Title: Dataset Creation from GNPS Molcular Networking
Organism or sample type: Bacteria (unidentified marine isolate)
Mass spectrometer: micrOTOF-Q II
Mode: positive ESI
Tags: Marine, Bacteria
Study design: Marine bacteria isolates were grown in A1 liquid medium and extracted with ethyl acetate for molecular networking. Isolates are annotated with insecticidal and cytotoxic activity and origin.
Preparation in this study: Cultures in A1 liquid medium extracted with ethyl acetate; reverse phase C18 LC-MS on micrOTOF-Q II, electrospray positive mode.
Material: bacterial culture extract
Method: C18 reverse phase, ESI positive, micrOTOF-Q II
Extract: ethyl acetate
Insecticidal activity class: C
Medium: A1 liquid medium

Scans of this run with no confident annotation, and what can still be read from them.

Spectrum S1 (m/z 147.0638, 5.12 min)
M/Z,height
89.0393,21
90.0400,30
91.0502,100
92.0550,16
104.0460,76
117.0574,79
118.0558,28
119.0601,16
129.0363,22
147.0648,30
The ion is C9H8NO+. The selected precursor is its M+1 isotope peak.

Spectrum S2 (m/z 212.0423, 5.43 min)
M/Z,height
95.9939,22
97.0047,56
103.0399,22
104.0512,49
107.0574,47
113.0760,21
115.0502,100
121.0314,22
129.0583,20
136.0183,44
Formula: undetermined. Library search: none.

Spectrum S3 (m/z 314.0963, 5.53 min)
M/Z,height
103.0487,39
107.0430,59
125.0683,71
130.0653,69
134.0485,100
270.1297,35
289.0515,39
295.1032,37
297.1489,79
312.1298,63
Small ions: 130.0653 C9H8N+, 103.0487 C3H7N2O2+. Possible markers: 130.0653 (indole methylene). Formula: undetermined. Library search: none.

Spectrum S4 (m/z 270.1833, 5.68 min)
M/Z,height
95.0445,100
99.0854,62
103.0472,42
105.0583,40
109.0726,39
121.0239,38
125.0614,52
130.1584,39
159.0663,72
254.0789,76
Small ions: 130.1584 C8H20N+. Formula: undetermined. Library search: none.

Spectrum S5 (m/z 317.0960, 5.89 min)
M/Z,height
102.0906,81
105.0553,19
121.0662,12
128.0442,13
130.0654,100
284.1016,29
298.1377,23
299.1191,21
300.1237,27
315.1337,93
Small ions: 130.0654 C9H8N+. Possible markers: 130.0654 (indole methylene). Formula: undetermined. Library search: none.

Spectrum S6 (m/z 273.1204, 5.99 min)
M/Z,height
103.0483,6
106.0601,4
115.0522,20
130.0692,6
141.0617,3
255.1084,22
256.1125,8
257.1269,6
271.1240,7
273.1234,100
Neutral losses: H2O to 255.1084. Formula: undetermined. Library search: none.

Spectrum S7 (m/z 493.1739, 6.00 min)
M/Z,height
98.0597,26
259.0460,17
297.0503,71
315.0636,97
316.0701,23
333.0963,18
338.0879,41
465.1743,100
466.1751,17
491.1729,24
Neutral losses: CO to 465.1743. Formula: undetermined. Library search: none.

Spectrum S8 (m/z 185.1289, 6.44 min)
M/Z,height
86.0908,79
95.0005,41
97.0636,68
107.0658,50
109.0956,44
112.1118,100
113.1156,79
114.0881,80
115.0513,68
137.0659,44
Ion formula probably C9H17N2O2+. Some main peaks are unassigned, so the spectrum may be mixed.
